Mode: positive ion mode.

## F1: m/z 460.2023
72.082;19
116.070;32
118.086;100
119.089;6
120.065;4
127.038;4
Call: Fragments with one fitting formula: 118.086 C5H12NO2+, 116.070 C5H10NO2+. Formula candidates: C21H34NO8S+ (score 0.09, explains 84%). Retention 0.3 min.

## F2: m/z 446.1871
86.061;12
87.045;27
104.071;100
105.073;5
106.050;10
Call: Fragments with one fitting formula: 106.050 C3H8NO3+, 104.071 C4H10NO2+, 87.045 C4H7O2+, 86.061 C4H8NO+. Retention 0.3 min.

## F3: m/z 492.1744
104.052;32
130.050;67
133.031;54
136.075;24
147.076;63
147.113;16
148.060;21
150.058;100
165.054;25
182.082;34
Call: Fragments with one fitting formula: 130.050 C5H8NO3+. Retention 0.4 min.

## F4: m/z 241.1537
84.081;4 [C5H10N+]
109.076;5 [C6H9N2+]
128.106;5 [C7H14NO+]
136.077;4
138.054;5 [C7H8NO2+]
168.102;4 [C9H14NO2+]
195.111;4
195.149;4 [C11H19N2O+]
196.097;13 [C10H14NO3+]
241.154;100 [C12H21N2O3+ (precursor)]
Call: Tentative composition C12H21N2O3+. Retention 0.4 min.

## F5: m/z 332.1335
108.081;56 [C7H10N+]
124.075;11 [C7H10NO+]
134.060;10 [C8H8NO+]
136.075;16 [C8H10NO+]
150.057;6
152.070;100 [C8H10NO2+]
153.073;9
170.081;6 [C8H12NO3+]
314.123;23 [C14H20NO7+]
332.133;12 [C14H22NO8+ (precursor)]
Call: Tentatively Pyridoxine + O-Hex, Cc1ncc(COC2OC(CO)C(O)C(O)C2O)c(CO)c1O or a related isomer (C14H21NO8, [M+H]+). Likely class: Pyridines and derivatives. Retention 0.3 min.
Ranked candidates for C14H21NO8 [M+H]+: Pyridoxine + O-Hex, Cc1ncc(COC2OC(CO)C(O)C(O)C2O)c(CO)c1O (0.24); Cc1ncc(COCC2OC(O)C(O)C(O)C2O)c(CO)c1O (0.06); Cc1ncc(COC2(CO)OC(CO)C(O)C2O)c(CO)c1O (0.04); not listed (0.66)

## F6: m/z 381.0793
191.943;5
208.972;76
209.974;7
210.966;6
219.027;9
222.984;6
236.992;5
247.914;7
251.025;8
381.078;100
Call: Likely inorganic or metal-containing ion. Retention 0.3 min.

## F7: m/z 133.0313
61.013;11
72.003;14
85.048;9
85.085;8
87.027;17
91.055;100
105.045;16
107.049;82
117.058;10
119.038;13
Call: Composition C5H9O2S+; not identified further. This ion alone may not settle the call. Some main peaks are unassigned, so the spectrum may be mixed. Retention 0.3 min.

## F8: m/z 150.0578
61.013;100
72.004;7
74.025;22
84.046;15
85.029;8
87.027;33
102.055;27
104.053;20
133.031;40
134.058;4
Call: C5H11NO2S, seen as [M+H]+; assigned to Methionine, CSCCC(N)C(=O)O. Retention 0.3 min.

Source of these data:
Source given for the study: food metagenome
Instrument: maXis
Study design: A reference collection of about 3500 food and beverage samples from the Global FoodOmics Project, analysed by untargeted LC-MS/MS to support a food-specific spectral search tool. The runs are not arranged as a controlled experiment with comparison groups.
Material: food and beverage
Method: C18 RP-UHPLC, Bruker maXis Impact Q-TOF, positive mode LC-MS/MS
Extract: ethanol
Project: Global Foodomics dataset 3500
